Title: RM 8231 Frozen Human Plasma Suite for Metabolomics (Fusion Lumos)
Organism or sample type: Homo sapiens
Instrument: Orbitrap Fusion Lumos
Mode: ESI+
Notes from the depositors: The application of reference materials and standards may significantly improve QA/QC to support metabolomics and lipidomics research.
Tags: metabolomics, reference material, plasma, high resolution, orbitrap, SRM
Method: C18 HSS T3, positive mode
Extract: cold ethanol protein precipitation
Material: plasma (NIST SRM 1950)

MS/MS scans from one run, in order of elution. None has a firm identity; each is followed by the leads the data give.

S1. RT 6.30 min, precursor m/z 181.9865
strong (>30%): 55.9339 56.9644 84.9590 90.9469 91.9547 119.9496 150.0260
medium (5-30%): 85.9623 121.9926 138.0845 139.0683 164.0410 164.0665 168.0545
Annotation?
Likely iron adduct ion: FeC3H10O5+. (p = 0.90)

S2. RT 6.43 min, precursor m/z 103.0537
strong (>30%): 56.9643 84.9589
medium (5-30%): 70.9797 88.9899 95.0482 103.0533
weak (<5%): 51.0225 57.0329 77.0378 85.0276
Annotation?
Composition C8H7+; not identified further. May be an in-source fragment. Much of the strong signal is not assigned to this ion.

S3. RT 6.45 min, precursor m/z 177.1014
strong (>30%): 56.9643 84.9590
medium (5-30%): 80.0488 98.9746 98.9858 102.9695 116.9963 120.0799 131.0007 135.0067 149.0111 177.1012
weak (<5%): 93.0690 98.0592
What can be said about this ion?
Composition C10H13N2O+; not identified further. Much of the strong signal is not assigned to this ion.

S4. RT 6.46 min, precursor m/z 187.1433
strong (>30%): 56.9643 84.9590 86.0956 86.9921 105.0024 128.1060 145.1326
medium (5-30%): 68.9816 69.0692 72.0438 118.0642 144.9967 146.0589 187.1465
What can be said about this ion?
Ion C9H19N2O2+, likely [M+H]+ of C9H18N2O2; structure open. Much of the strong signal is not assigned to this ion.

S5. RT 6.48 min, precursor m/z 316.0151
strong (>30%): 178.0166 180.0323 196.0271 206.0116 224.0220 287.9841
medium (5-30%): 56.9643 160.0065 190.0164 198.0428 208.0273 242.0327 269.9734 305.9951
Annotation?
Neutral losses: C2H4 to 287.9841.

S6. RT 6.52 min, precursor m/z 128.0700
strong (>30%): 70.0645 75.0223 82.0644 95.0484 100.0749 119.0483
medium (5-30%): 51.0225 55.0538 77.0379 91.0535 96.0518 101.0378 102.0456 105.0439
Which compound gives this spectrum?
Neutral losses: CO to 100.0749, CH2O2 to 82.0644. Candidate ion formulas, none certain: C6H10NO2+ 0.82. If right, neutral C6H9NO2, [M+H]+. If C6H10NO2+: fragments: 100.0749 C5H10NO+, 82.0644 C5H8N+, 70.0645 C4H8N+, 55.0538 C4H7+, 51.0225 C4H3+.

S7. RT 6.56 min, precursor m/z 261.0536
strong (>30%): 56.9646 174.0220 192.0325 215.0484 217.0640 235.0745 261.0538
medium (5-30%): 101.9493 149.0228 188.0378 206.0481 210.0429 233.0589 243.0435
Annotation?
Likely calcium adduct ion: CaC11H13N2O3+. (p = 0.81)

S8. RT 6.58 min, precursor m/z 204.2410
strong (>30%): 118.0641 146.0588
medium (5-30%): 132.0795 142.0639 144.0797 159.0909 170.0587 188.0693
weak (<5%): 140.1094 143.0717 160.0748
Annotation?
Unknown.
